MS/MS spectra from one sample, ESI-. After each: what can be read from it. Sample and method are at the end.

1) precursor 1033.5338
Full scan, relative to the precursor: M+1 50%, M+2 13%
339.292/2; 409.287/1; 450.371/3; 468.305/4; 469.385/1; 494.495/3; 561.504/2; 587.374/1; 605.443/93; 606.474/31; 623.399/6; 624.355/2; 716.482/1; 734.496/1; 831.447/1; 834.497/1; 849.503/7; 850.566/3; 860.528/4; 861.496/2; 878.506/15; 879.541/7; 896.557/5; 897.593/4; 953.638/1; 954.559/1; 971.537/4 (C50H71N10O10- (loss of CH2O3)); 972.642/4; 997.527/14; 998.508/8 (C51H68N9O12- (loss of H2O + NH3)); 1015.516/100 (C51H71N10O12- (loss of H2O)); 1016.511/62 (C51H70N9O13- (loss of NH3))
Result: Ion formula probably C51H73N10O13-. Confidence 0.57. Eluted at 2120 s. Collision energy 35.
Possible structures for C51H74N10O13 [M-H]- (probability): 0.12 [DMAdda5]MC-(H4)YR, C=C1C(=O)NC(C)C(=O)NC(CC2C=CC(O)CC2)C(=O)NC(C(=O)O)C(C)C(=O)NC(CCCNC(=N)N)C(=O)NC(C=CC(C)=CC(C)C(O)Cc2ccccc2)C(C)C(=O)NC(C(=O)O)CCC(=O)N1C; 0.08 C=C1NC(=O)CCC(C(=O)O)NC(=O)C(C)C(C=CC(C)=CC(C)C(Cc2ccccc2)OC)NC(=O)C(CCCNC(=N)N)NC(=O)C(C)C(C(=O)O)NC(=O)C(CC2C=CC(O)CC2)NC(=O)C(C)NC1=O; 0.07 C=C1C(O)=NC(C)C(O)=NC(CC2C=CC(O)CC2)C(O)=NC(C(=O)O)CC(O)=NC(CCCNC(=N)N)C(O)=NC(C=CC(C)=CC(C)C(Cc2ccccc2)OC)C(C)C(O)=NC(C(=O)O)CCC(=O)N1C; 0.06 [dm(1)Adda5]MC-(H4)YR (isomer 1), C=C1C(=O)NC(C)C(=O)NC(CC2C=CC(O)CC2)C(=O)NC(C(=O)O)C(C)C(=O)NC(CCCNC(=N)N)C(=O)NC(C=CC(C)=CCC(Cc2ccccc2)OC)C(C)C(=O)NC(C(=O)O)CCC(=O)N1C; 0.03 [dm(1)Adda5]MC-(H4)YR (isomer 2), C=C1C(=O)NC(C)C(=O)NC(CC2C=CC(O)CC2)C(=O)NC(C(=O)O)C(C)C(=O)NC(CCCNC(=N)N)C(=O)NC(C=CC=CC(C)C(Cc2ccccc2)OC)C(C)C(=O)NC(C(=O)O)CCC(=O)N1C; 0.64 none of these

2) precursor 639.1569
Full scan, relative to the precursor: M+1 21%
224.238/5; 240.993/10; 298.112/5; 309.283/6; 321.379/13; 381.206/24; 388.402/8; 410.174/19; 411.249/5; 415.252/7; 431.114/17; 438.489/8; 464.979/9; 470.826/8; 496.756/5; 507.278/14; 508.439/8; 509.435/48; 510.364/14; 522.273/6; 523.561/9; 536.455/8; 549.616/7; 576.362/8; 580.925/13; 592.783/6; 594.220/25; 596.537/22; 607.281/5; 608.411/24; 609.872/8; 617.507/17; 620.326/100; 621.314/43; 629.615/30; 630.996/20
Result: Ion formula probably C28H31O17-. Much of the strong signal is not assigned to this ion. Eluted at 2164 s. Collision energy 35.

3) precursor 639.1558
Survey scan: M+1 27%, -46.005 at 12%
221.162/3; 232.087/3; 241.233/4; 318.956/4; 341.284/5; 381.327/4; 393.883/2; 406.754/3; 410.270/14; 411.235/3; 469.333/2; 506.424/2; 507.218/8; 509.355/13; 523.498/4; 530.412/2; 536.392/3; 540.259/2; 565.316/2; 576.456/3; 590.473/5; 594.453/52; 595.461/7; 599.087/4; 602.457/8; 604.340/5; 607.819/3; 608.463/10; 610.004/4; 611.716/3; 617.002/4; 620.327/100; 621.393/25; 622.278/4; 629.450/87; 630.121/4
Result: Ion formula probably C28H31O17-. Much of the strong signal is not assigned to this ion. Eluted at 2167 s. Collision energy 35.

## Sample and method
Listed for the study as a whole: food metagenome, blank sample
Mass spectrometer: LTQ-FT (Thermo Fisher Scientific)
Run details: organism: food metagenome; food: Natto
Dataset: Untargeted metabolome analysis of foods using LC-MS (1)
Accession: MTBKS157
